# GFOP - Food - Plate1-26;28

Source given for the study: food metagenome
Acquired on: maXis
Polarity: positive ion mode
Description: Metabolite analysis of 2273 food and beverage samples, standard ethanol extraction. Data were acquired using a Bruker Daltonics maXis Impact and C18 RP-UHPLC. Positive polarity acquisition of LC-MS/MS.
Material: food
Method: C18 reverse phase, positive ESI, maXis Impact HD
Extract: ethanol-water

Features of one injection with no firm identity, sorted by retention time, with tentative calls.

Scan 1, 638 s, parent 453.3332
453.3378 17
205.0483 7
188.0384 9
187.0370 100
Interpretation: Tentative composition C28H46NaO3+.
Peaks: m/z 187.0370 C9H8NaO3+; m/z 453.3378 C28H46NaO3+ (precursor)
Structure candidates for C28H46O3 [M+Na]+, most likely first: Cc1c(O)cc2c(c1C=O)OC(C)(CCCC(C)CCCC(C)CCCC(C)C)CC2: 0.11; Cc1cc(O)c(C=O)c2c1OC(C)(CCCC(C)CCCC(C)CCCC(C)C)CC2: 0.10; CC(=O)c1c(O)ccc2c1OC(C)(CCCC(C)CCCC(C)CCCC(C)C)CC2: 0.06; CC(=O)c1cc2c(cc1O)OC(C)(CCCC(C)CCCC(C)CCCC(C)C)CC2: 0.04; none of these: 0.69

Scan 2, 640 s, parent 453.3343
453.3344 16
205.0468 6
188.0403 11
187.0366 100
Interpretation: Tentative composition C28H46NaO3+.
Peaks: m/z 187.0366 C9H8NaO3+; m/z 453.3344 C28H46NaO3+ (precursor)
Structure candidates for C28H46O3 [M+Na]+, most likely first: Cc1c(O)cc2c(c1C=O)OC(C)(CCCC(C)CCCC(C)CCCC(C)C)CC2: 0.11; Cc1cc(O)c(C=O)c2c1OC(C)(CCCC(C)CCCC(C)CCCC(C)C)CC2: 0.10; CC(=O)c1c(O)ccc2c1OC(C)(CCCC(C)CCCC(C)CCCC(C)C)CC2: 0.06; CC(=O)c1cc2c(cc1O)OC(C)(CCCC(C)CCCC(C)CCCC(C)C)CC2: 0.04; none of these: 0.69

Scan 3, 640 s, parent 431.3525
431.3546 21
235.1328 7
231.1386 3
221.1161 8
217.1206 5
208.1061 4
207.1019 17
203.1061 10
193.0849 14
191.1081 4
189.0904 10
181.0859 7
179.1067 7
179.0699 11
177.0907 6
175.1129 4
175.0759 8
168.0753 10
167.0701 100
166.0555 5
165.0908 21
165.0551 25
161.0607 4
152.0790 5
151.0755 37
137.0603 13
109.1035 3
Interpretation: Ion C28H47O3+, likely [M+H]+ of C28H46O3; structure open.
Peaks: m/z 137.0603 C8H9O2+; m/z 151.0755 C9H11O2+; m/z 165.0551 C9H9O3+; m/z 165.0908 C10H13O2+; m/z 167.0701 C9H11O3+; m/z 175.0759 C11H11O2+; m/z 177.0907 C11H13O2+; m/z 179.0699 C10H11O3+; m/z 179.1067 C11H15O2+; m/z 181.0859 C10H13O3+; m/z 189.0904 C12H13O2+; m/z 203.1061 C13H15O2+; m/z 207.1019 C12H15O3+; m/z 235.1328 C14H19O3+; m/z 431.3546 C28H47O3+ (precursor)
Structure candidates for C28H46O3 [M+H]+, most likely first: CC1=C(C)C2=C(CCC(C)(CCCC(C)CCCC(C)CCCC(C)C)O2)C(=O)C1=O: 0.11; CC(=CCC1=C(O)C(C)=C(C)C(=O)C1=O)CCCC(C)CCCC(C)CCCC(C)C: 0.06; Cc1c(O)cc2c(c1C)OC(C)(CCCC(C)CCCC(C)CCCC(C)C)CC2=O: 0.05; Cc1c(O)cc2c(c1C=O)OC(C)(CCCC(C)CCCC(C)CCCC(C)C)CC2: 0.03; none of these: 0.75

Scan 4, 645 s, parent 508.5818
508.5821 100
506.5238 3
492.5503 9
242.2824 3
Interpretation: Reads as inorganic or metal-containing ion.

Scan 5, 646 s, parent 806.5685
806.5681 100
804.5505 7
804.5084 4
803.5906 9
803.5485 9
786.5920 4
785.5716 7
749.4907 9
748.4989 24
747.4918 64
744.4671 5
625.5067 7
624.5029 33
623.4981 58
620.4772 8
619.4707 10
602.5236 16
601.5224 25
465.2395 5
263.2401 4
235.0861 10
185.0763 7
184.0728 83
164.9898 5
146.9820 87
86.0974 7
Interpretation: Tentative composition C44H82NNaO8P+. Class: Glycerophospholipids. A better scan would help confirm this.
Peaks: m/z 86.0974 C5H12N+; m/z 146.9820 C2H5NaO4P+; m/z 465.2395 C23H39NaO6P+; m/z 601.5224 C42H67NO+•; m/z 620.4772 C35H68NNaO4P+; m/z 747.4918 C41H73NaO8P+ (C3H9N lost); m/z 748.4989 C41H74NaO8P+•; m/z 806.5681 C44H82NNaO8P+ (precursor)

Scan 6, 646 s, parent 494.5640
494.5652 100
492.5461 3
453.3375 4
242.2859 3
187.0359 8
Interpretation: Tentative composition C34H72N+. A better scan would help confirm this.

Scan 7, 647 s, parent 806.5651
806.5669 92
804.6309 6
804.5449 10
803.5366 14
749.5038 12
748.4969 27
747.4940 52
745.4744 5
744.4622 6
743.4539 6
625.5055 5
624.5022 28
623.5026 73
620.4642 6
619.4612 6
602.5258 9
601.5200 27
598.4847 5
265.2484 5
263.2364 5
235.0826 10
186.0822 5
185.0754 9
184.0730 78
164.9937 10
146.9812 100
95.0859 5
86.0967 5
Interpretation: Tentative composition C44H82NNaO8P+. Class: Glycerophospholipids.
Peaks: m/z 86.0967 C5H12N+; m/z 95.0859 C7H11+; m/z 146.9812 C2H5NaO4P+; m/z 235.0826 C10H14NNaO4+•; m/z 263.2364 C18H31O+; m/z 598.4847 C38H64NO4+; m/z 601.5200 C39H69O4+; m/z 747.4940 C41H73NaO8P+ (C3H9N lost); m/z 806.5669 C44H82NNaO8P+ (precursor)

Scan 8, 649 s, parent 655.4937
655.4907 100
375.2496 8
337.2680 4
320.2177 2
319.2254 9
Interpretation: Tentative composition C39H68NaO6+. A better scan would help confirm this.
Peaks: m/z 319.2254 C18H32NaO3+; m/z 375.2496 C21H36NaO4+; m/z 655.4907 C39H68NaO6+ (precursor)

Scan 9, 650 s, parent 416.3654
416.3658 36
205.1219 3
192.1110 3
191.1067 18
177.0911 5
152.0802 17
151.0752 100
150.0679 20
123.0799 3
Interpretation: Tentative formulas, best first: C24H51NO2P+ (74% of fragment height).

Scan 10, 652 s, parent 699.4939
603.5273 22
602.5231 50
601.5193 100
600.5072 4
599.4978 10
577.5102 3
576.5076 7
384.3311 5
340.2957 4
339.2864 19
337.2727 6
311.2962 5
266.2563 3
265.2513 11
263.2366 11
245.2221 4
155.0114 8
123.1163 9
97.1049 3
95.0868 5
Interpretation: [M+H]+ of C39H71O8P; a weak lead is CCC=CCC=CCC=CCCCCCCCC(=O)OC(COC(=O)CCCCCCCCCCCCCCC)COP(=O)(O)OCC or something close to it. A better scan would help confirm this.
Peaks: m/z 123.1163 C9H15+; m/z 155.0114 C3H8O5P+; m/z 263.2366 C18H31O+; m/z 337.2727 C21H37O3+; m/z 601.5193 C39H69O4+ (H3PO4 lost)
Structure candidates for C39H71O8P [M+H]+, most likely first: CCC=CCC=CCC=CCCCCCCCC(=O)OC(COC(=O)CCCCCCCCCCCCCCC)COP(=O)(O)OCC: 0.59; CCC=CCC=CCC=CCCCCCCCC(=O)OCC(COP(=O)(O)OCC)OC(=O)CCCCCCCCCCCCCCC (in silico): 0.03; none of these: 0.38

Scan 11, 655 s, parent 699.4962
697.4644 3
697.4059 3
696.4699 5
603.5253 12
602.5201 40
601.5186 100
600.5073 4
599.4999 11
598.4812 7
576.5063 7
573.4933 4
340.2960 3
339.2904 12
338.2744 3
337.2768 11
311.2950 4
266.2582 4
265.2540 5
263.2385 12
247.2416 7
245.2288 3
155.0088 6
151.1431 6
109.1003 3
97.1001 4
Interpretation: [M+H]+ of C39H71O8P; a weak lead is CCC=CCC=CCC=CCCCCCCCC(=O)OC(COC(=O)CCCCCCCCCCCCCCC)COP(=O)(O)OCC or something close to it. Class: Glycerophospholipids. A better scan would help confirm this.
Peaks: m/z 247.2416 C18H31+; m/z 311.2950 C20H39O2+; m/z 339.2904 C21H39O3+; m/z 601.5186 C39H69O4+ (H3PO4 lost)
Structure candidates for C39H71O8P [M+H]+, most likely first: CCC=CCC=CCC=CCCCCCCCC(=O)OC(COC(=O)CCCCCCCCCCCCCCC)COP(=O)(O)OCC: 0.63; CCC=CCC=CCC=CCCCCCCCC(=O)OCC(COP(=O)(O)OCC)OC(=O)CCCCCCCCCCCCCCC (in silico): 0.03; none of these: 0.34

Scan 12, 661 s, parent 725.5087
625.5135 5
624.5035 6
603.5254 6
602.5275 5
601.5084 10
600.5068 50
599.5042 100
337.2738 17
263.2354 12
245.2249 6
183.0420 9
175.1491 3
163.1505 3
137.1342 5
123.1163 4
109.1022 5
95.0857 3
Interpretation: The ion is C39H75NaO8P+. A better scan would help confirm this.

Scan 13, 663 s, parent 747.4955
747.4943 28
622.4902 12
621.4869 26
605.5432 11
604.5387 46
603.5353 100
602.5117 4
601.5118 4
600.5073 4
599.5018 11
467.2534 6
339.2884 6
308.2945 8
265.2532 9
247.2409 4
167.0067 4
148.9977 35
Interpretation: Ion C41H73NaO8P+, likely [M+Na]+ of C41H73O8P; structure open. Class: Glycerophospholipids.
Peaks: m/z 148.9977 C2H7NaO4P+; m/z 265.2532 C18H33O+; m/z 467.2534 C23H41NaO6P+; m/z 603.5353 C39H71O4+; m/z 747.4943 C41H73NaO8P+ (precursor)
Structure candidates for C41H73O8P [M+Na]+, most likely first: CCCCCC=CCC=CCCCCCCCC(=O)OCC(COP(=O)(O)OCC)OC(=O)CCCCCCCC=CCC=CCCCCC: 0.30; CCCC=CCC=CCCCCCCCC(=O)OCC(COP(=O)(O)OCC)OC(=O)CCCCCCCCCC=CCC=CCCCCC: 0.12; CCC=CCC=CCC=CCC=CCCC(=O)OC(COC(=O)CCCCCCCCCCCCCCCCCCC)COP(=O)(O)OCC: 0.05; CCCCC=CCC=CCCCCCCCC(=O)OCC(COP(=O)(O)OCC)OC(=O)CCCCCCCC=CCC=CCCCCCC: 0.04; none of these: 0.49

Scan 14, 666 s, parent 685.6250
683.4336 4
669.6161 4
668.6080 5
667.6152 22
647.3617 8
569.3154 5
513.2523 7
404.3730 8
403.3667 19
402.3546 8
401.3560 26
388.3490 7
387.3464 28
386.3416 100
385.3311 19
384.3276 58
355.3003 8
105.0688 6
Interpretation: Mass differences fit H2O to 667.6152. Tentative formulas, best first: C44H81N2O3+ (37% of fragment height). The first would be C44H80N2O3 as [M+H]+. Assuming C44H81N2O3+: peaks explained: 667.6152 C44H79N2O2+, 386.3416 C26H44NO+, 384.3276 C26H42NO+, 355.3003 C25H39O+.

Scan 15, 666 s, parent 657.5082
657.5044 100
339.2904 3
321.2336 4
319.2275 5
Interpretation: Tentative composition C39H70NaO6+.
Peaks: m/z 319.2275 C20H31O3+; m/z 339.2904 C21H39O3+; m/z 657.5044 C39H70NaO6+ (precursor)

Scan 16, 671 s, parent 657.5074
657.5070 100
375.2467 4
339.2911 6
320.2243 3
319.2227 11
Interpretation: The ion is C39H70NaO6+. A better scan would help confirm this.

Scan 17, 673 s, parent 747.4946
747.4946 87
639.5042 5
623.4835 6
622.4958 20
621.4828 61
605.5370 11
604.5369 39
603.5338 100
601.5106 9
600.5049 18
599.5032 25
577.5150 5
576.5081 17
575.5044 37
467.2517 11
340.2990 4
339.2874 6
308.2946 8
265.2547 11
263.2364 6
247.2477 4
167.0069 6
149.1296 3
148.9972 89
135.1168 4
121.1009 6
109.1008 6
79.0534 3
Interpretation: Ion C41H73NaO8P+, likely [M+Na]+ of C41H73O8P; structure open. Class: Glycerophospholipids.
Peaks: m/z 109.1008 C8H13+; m/z 121.1009 C9H13+; m/z 148.9972 C2H7NaO4P+; m/z 263.2364 C18H31O+; m/z 339.2874 C19H40NaO3+; m/z 467.2517 C23H41NaO6P+; m/z 575.5044 C37H67O4+; m/z 577.5150 C35H70NaO4+; m/z 747.4946 C41H73NaO8P+ (precursor)
Structure candidates for C41H73O8P [M+Na]+, most likely first: CCCCCC=CCC=CCCCCCCCC(=O)OCC(COP(=O)(O)OCC)OC(=O)CCCCCCCC=CCC=CCCCCC: 0.30; CCCC=CCC=CCCCCCCCC(=O)OCC(COP(=O)(O)OCC)OC(=O)CCCCCCCCCC=CCC=CCCCCC: 0.12; CCC=CCC=CCC=CCC=CCCC(=O)OC(COC(=O)CCCCCCCCCCCCCCCCCCC)COP(=O)(O)OCC: 0.05; CCCCC=CCC=CCCCCCCCC(=O)OCC(COP(=O)(O)OCC)OC(=O)CCCCCCCC=CCC=CCCCCCC: 0.04; none of these: 0.49

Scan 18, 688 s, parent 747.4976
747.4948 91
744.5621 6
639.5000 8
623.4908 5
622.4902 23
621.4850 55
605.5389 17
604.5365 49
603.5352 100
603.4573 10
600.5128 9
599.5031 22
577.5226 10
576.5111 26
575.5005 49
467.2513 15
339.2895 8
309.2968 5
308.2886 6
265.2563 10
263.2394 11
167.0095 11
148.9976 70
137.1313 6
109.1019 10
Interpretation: Ion C41H73NaO8P+, likely [M+Na]+ of C41H73O8P; structure open. Class: Glycerophospholipids.
Peaks: m/z 109.1019 C8H13+; m/z 148.9976 C2H7NaO4P+; m/z 339.2895 C21H39O3+; m/z 575.5005 C35H68NaO4+; m/z 603.5352 C39H71O4+; m/z 639.5000 C41H67O5+; m/z 747.4948 C41H73NaO8P+ (precursor)
Structure candidates for C41H73O8P [M+Na]+, most likely first: CCCCCC=CCC=CCCCCCCCC(=O)OCC(COP(=O)(O)OCC)OC(=O)CCCCCCCC=CCC=CCCCCC: 0.30; CCCC=CCC=CCCCCCCCC(=O)OCC(COP(=O)(O)OCC)OC(=O)CCCCCCCCCC=CCC=CCCCCC: 0.12; CCC=CCC=CCC=CCC=CCCC(=O)OC(COC(=O)CCCCCCCCCCCCCCCCCCC)COP(=O)(O)OCC: 0.05; CCCCC=CCC=CCCCCCCCC(=O)OCC(COP(=O)(O)OCC)OC(=O)CCCCCCCC=CCC=CCCCCCC: 0.04; none of these: 0.49

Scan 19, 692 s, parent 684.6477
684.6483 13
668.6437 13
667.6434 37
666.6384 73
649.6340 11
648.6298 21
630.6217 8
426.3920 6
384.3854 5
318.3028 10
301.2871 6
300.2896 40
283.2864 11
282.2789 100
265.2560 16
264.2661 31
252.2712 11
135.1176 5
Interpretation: A weak lead: Cer 42:0;O4, C42H85NO5, [M+H]+.
Peaks: m/z 135.1176 C10H15+; m/z 282.2789 C18H36NO+; m/z 300.2896 C18H38NO2+; m/z 384.3854 C24H50NO2+; m/z 648.6298 C42H82NO3+ (2 H2O lost); m/z 666.6384 C42H84NO4+ (H2O lost); m/z 684.6483 C42H86NO5+ (precursor)
